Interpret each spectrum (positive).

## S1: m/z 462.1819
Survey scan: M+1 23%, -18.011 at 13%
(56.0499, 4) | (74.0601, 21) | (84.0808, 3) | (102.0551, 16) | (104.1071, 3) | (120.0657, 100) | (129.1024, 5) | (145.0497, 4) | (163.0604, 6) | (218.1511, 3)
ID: By mass alone: 163.0604 C6H11O5+, 129.1024 C6H13N2O+, 120.0657 C4H10NO3+, 102.0551 C4H8NO2+, 74.0601 C3H8NO+. Formula: undetermined. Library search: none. RT 41 s. CE 32.

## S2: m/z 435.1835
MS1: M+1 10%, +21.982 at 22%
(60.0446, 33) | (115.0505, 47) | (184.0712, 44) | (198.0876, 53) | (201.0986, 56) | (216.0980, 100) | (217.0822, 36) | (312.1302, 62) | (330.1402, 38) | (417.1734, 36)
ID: Losses from the precursor: H2O to 417.1734. Formula candidates: C15H27N6O9+ (96% of fragment height). The first would be C15H26N6O9 as [M+H]+. Under C15H27N6O9+: main product ions: 417.1734 C15H25N6O8+, 330.1402 C12H20N5O6+, 217.0822 C8H13N2O5+, 216.0980 C8H14N3O4+, 201.0986 C7H13N4O3+, 198.0876 C8H12N3O3+, 184.0712 C7H10N3O3+, 115.0505 C4H7N2O2+, 60.0446 C2H6NO+. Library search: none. RT 41 s. CE 32.

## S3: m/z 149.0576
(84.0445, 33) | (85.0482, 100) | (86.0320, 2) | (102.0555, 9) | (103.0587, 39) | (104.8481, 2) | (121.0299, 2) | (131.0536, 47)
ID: By mass alone: 102.0555 C4H8NO2+, 84.0445 C4H6NO+. Commonly read as 84.0445 (glutamate or glutamine fragment), though other structures fit. Formula: undetermined. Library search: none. The spectrum may be mixed. RT 40 s. CE 32.

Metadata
Species: Homo sapiens
MS platform: Thermo Q Exactive HF-X Orbitrap
Clinical group: low semen quality
Birth outcome: Live birth
Material: seminal plasma
Run details: chromatography: Reversed phase; Acquity UPLC HSS T3 C18 (100 x 2.1mm, 1.8um); seminal quality: LSQ
Title: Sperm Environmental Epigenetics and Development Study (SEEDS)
